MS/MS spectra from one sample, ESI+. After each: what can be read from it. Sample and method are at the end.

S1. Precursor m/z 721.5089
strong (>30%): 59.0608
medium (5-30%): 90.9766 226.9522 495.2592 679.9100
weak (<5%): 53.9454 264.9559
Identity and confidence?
Tentative composition C44H70N2O4P+. Another ion of the same compound would help confirm this. Estimated probability 0.74. It comes off at 6.9 min.

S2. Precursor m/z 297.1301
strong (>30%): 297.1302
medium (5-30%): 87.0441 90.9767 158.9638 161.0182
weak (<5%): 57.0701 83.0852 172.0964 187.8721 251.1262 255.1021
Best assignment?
Precursor loses CH2O2 to 251.1262. Small ions: 87.0441 C4H7O2+, 83.0852 C6H11+, 57.0701 C4H9+. It comes off at 7.2 min.

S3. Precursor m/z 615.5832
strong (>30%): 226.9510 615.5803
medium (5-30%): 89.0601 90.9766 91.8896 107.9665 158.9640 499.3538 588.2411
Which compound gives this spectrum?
Tentative composition C38H76N2NaO2+. Another ion of the same compound would help confirm this. It comes off at 7.3 min.

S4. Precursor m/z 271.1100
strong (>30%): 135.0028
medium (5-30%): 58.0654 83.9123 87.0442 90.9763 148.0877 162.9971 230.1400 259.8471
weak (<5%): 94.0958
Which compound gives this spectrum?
Small ions: 87.0442 C4H7O2+, 58.0654 C3H8N+. It comes off at 7.4 min.

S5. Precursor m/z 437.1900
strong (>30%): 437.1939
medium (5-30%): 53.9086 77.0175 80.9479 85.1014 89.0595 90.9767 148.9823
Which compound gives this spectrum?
Tentative composition C24H30NaO6+. This scan alone may not settle the call. It comes off at 7.5 min.

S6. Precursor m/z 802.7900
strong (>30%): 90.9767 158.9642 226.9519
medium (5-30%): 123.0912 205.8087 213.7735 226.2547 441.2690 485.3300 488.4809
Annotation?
Likely salt cluster ion: C9H13O20Cl2Na11K+. Estimated probability 0.70. It comes off at 7.5 min.

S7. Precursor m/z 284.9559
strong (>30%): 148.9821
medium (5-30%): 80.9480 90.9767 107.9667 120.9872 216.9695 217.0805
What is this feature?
Likely inorganic or metal-containing ion. Estimated probability 0.80. It comes off at 7.6 min.

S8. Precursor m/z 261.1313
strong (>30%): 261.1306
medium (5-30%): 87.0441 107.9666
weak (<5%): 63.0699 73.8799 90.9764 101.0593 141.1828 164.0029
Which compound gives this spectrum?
Ion formula C10H22NaO6+; adduct and structure open. Another ion of the same compound would help confirm this. It comes off at 7.6 min.

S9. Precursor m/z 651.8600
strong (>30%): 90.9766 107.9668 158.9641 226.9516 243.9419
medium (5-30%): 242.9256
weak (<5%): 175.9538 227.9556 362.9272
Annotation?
Likely inorganic or metal-containing ion. Estimated probability 0.80. It comes off at 7.7 min.

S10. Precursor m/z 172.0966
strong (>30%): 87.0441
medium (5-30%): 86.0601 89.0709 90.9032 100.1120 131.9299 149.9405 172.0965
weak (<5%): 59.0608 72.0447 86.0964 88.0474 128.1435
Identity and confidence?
Tentative composition C8H14NO3+. Estimated probability 0.77. It comes off at 7.7 min.

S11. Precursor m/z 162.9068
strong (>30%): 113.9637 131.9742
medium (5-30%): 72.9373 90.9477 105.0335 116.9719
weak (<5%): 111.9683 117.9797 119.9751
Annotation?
Likely inorganic or metal-containing ion. Estimated probability 0.80. It comes off at 7.7 min.

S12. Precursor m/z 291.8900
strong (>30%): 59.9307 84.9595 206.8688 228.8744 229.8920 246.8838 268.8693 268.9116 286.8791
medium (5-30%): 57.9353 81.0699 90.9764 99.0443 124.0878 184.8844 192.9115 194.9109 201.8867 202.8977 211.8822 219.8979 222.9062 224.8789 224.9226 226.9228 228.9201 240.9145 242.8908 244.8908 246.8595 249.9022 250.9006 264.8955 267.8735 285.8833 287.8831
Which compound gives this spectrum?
Likely inorganic or metal-containing ion. Estimated probability 0.80. It comes off at 7.8 min.

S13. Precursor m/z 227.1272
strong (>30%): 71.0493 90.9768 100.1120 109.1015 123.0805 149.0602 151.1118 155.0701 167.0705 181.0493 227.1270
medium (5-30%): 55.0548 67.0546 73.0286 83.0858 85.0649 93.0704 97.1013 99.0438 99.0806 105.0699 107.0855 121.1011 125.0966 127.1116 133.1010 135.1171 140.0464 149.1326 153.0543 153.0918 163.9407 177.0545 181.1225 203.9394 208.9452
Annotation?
Precursor loses CH2O2 to 181.1225. Ion C12H19O4+, likely [M+H]+ of C12H18O4; structure open. This scan alone may not settle the call. Estimated probability 0.88. It comes off at 8.5 min.

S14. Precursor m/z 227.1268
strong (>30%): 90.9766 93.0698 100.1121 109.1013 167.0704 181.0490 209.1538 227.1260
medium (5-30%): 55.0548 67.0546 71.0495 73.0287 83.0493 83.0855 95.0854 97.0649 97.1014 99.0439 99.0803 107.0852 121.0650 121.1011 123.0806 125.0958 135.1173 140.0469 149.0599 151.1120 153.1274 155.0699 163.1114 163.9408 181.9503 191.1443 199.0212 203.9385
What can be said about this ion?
Precursor loses CH2O2 + H2O to 163.1114, C2H2O3 to 153.1274, C5H8O4 to 95.0854. Small ions: 135.1173 C10H15+, 109.1013 C8H13+, 107.0852 C8H11+, 93.0698 C7H9+, 83.0855 C6H11+. It comes off at 8.9 min.

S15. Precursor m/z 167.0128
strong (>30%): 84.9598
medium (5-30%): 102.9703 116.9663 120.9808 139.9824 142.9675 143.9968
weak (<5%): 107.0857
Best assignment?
Likely inorganic or metal-containing ion. Estimated probability 0.80. It comes off at 9.0 min.

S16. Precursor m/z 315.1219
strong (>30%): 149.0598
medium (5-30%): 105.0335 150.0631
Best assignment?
Likely Diethylene glycol dibenzoate, O=C(OCCOCCOC(=O)c1ccccc1)c1ccccc1 (C18H18O5, [M+H]+). Estimated probability 0.84. It comes off at 9.0 min.
Structure candidates for C18H18O5 [M+H]+, most likely first: 84% Diethylene glycol dibenzoate, O=C(OCCOCCOC(=O)c1ccccc1)c1ccccc1; 16% other

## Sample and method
Mass spectrometer: Q Exactive
Method: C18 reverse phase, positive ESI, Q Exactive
Run type: blank
